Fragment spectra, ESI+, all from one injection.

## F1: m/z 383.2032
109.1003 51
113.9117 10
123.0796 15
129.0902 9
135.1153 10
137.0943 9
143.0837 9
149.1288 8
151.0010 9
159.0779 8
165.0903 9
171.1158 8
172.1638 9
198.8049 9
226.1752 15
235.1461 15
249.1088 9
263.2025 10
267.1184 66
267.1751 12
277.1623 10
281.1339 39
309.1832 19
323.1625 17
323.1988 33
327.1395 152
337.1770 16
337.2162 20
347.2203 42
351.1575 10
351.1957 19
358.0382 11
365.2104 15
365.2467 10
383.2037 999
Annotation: Fragments: 327.1395 C14H24NaO7+, 267.1184 C12H20NaO5+. [M+Na]+ of C18H32O7; best candidate, uncertain: Tributyl citrate, CCCCOC(=O)CC(O)(CC(=O)OCCCC)C(=O)OCCCC. Class: Carboxylic acids and derivatives. Retention 589 s.
Structure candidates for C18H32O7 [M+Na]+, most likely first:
  61% Tributyl citrate, CCCCOC(=O)CC(O)(CC(=O)OCCCC)C(=O)OCCCC
  4% tris(2-methylpropyl) 2-hydroxypropane-1,2,3-tricarboxylate, CC(C)COC(=O)CC(O)(CC(=O)OCC(C)C)C(=O)OCC(C)C
  35% not listed

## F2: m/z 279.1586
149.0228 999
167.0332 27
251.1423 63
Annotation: [M+H]+ of C16H22O4; a weak lead is Dibutyl phthalate, CCCCOC(=O)c1ccccc1C(=O)OCCCC or something close to it. Class: Benzene and substituted derivatives. Retention 590 s.
Structure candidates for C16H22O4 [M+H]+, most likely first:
  50% Dibutyl phthalate, CCCCOC(=O)c1ccccc1C(=O)OCCCC
  17% Diisobutyl phthalate, CC(C)COC(=O)c1ccccc1C(=O)OCC(C)C
  33% not listed

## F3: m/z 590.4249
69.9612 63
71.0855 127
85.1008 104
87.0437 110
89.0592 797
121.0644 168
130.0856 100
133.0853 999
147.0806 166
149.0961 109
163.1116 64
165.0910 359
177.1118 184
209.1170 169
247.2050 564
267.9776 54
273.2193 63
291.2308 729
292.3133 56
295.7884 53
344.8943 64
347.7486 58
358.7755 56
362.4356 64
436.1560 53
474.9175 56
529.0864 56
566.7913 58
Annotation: Fragment formulas: 291.2308 C19H31O2+, 247.2050 C17H27O+, 209.1170 C12H17O3+, 165.0910 C10H13O2+, 147.0806 C10H11O+, 121.0644 C8H9O+. [M+NH4]+ of C31H56O9; a weak lead is CCCCCCCCCc1ccc(OCCOCCOCCOCCOCCOCCOCCOCCO)cc1 or something close to it. Class: Phenol ethers. Retention 599 s.
Structure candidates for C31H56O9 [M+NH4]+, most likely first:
  30% CCCCCCCCCc1ccc(OCCOCCOCCOCCOCCOCCOCCOCCO)cc1
  20% CCCCCCC(C)(C)c1ccc(OCCOCCOCCOCCOCCOCCOCCOCCO)cc1
  50% not listed

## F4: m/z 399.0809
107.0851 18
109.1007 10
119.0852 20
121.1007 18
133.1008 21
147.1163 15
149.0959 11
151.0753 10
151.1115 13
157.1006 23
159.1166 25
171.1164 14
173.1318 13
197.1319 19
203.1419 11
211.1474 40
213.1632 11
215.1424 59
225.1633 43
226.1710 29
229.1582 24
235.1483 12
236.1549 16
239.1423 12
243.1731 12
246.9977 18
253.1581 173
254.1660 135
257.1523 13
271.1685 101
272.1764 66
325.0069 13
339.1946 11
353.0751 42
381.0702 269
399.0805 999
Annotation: Neutral losses: H2O to 381.0702, CH2O2 to 353.0751. By mass alone: 171.1164 C13H15+, 159.1166 C12H15+, 157.1006 C12H13+, 147.1163 C11H15+, 133.1008 C10H13+, 121.1007 C9H13+, 119.0852 C9H11+, 107.0851 C8H11+. Retention 524 s.

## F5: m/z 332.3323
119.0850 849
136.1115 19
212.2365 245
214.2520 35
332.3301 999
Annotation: Likely dodecyl-[(4-ethylphenyl)methyl]-dimethylazanium, CCCCCCCCCCCC[N+](C)(C)Cc1ccc(CC)cc1 or a close isomer (C23H42N, [M]+). Class: Benzene and substituted derivatives. Retention 552 s.
Structure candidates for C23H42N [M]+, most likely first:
  72% dodecyl-[(4-ethylphenyl)methyl]-dimethylazanium, CCCCCCCCCCCC[N+](C)(C)Cc1ccc(CC)cc1
  28% not listed

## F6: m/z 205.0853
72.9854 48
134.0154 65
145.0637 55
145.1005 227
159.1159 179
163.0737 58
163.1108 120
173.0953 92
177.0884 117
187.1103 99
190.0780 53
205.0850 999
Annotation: The ion is C12H13O3+. This scan alone may not settle the call. Retention 586 s.

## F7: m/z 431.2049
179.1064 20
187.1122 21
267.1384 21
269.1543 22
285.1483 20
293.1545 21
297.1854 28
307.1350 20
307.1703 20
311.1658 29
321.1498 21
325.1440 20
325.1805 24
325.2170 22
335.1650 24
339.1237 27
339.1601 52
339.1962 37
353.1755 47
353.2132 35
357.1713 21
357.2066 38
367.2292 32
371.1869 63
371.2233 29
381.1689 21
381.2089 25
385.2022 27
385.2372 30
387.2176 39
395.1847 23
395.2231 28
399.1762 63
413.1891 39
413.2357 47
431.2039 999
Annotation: Ion formula probably C24H31O7+. This scan alone may not settle the call. Retention 519 s.

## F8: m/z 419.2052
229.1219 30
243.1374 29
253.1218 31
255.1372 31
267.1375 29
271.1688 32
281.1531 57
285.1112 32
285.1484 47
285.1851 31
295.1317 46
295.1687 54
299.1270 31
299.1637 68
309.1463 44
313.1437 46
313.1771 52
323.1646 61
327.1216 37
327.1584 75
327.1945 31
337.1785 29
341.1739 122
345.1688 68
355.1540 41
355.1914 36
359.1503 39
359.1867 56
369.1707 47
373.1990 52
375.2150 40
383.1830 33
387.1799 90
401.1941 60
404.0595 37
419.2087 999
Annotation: The ion is C23H31O7+. This scan alone may not settle the call. Retention 497 s.

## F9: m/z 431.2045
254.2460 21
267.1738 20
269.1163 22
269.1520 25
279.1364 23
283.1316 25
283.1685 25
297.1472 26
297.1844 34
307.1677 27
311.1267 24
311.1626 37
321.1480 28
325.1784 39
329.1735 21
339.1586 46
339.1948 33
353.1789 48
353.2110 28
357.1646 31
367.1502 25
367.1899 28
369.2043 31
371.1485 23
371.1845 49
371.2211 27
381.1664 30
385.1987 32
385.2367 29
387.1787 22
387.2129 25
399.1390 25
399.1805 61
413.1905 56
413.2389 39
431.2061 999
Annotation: The ion is C24H31O7+. This scan alone may not settle the call. Retention 504 s.

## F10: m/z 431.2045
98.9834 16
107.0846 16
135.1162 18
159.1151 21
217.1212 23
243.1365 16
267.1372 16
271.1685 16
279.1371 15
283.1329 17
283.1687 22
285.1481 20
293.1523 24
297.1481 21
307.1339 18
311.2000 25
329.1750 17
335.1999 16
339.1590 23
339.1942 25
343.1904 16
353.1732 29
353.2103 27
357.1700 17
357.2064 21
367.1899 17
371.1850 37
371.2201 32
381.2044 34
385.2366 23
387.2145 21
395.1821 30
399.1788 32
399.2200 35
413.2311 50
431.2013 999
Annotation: Ion formula probably C22H32NaO7+. This scan alone may not settle the call. Retention 540 s.

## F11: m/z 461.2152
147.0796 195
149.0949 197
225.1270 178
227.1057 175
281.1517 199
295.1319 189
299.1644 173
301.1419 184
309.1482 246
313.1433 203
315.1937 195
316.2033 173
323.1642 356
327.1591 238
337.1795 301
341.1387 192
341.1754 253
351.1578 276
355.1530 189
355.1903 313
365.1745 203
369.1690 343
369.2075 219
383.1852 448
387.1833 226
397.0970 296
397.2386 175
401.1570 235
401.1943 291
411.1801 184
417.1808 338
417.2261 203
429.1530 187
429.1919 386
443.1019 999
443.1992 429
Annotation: Neutral losses: C2H4O2 to 401.1943, C6H12O6 to 281.1517. Retention 482 s.

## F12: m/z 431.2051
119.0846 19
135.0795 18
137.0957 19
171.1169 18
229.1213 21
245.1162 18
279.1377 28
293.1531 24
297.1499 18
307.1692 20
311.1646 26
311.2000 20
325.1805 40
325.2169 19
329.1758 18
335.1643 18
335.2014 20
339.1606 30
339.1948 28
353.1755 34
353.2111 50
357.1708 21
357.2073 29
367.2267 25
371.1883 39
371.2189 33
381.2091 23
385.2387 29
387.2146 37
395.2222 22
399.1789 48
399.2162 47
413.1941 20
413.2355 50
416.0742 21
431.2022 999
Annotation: The ion is C24H31O7+. This scan alone may not settle the call. Retention 535 s.

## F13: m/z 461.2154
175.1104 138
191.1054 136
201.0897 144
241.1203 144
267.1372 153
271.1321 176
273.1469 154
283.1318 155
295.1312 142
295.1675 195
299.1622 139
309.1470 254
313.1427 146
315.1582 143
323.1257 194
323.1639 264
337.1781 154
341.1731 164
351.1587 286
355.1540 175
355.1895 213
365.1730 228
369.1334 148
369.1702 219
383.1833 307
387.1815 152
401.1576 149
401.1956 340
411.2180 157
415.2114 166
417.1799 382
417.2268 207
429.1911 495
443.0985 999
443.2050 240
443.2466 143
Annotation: Neutral losses: H2O to 443.2050, C6H10O4 to 315.1582, C6H10O5 to 299.1622. Retention 484 s.

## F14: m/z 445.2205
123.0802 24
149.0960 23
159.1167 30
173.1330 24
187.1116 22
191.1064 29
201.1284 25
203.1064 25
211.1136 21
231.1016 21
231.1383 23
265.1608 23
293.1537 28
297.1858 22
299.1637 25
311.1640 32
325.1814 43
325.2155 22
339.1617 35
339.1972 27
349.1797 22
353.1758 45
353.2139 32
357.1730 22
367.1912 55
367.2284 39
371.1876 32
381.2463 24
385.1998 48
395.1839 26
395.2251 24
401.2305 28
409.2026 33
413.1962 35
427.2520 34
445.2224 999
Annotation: Ion formula probably C25H33O7+. Retention 540 s.

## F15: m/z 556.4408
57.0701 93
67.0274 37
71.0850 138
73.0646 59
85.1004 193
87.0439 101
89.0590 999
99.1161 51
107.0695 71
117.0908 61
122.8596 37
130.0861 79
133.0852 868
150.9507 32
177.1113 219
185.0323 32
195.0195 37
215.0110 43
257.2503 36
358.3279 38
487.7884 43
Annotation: Main product ions: 177.1113 C8H17O4+, 133.0852 C6H13O3+, 89.0590 C4H9O2+, 87.0439 C4H7O2+, 85.1004 C6H13+, 71.0850 C5H11+. Likely Octaethylene glycol monododecyl ether, CCCCCCCCCCCCOCCOCCOCCOCCOCCOCCOCCOCCO or a close isomer (C28H58O9, [M+NH4]+). Class: Organooxygen compounds. Retention 613 s.
Structure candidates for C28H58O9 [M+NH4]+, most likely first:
  73% Octaethylene glycol monododecyl ether, CCCCCCCCCCCCOCCOCCOCCOCCOCCOCCOCCOCCO
  27% not listed

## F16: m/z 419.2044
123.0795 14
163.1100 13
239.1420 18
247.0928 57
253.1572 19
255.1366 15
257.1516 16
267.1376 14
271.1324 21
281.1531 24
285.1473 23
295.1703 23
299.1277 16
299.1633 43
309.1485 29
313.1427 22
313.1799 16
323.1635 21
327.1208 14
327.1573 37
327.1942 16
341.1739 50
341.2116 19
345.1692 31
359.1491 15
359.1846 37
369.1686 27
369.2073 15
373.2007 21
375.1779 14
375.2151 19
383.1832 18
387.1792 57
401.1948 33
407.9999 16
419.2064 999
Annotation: Ion formula probably C23H31O7+. This scan alone may not settle the call. Retention 506 s.
Structure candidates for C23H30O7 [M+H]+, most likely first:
  12% Picrasin B acetate, COC1=C(C)C2CC(=O)OC3CC4C(C)CC(OC(C)=O)C(=O)C4(C)C(C1=O)C32C
  88% not listed

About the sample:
Source given for the study: environmental samples
Acquired on: Q Exactive
Setting: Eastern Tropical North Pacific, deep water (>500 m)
Material: deep seawater dissolved organic matter
Study: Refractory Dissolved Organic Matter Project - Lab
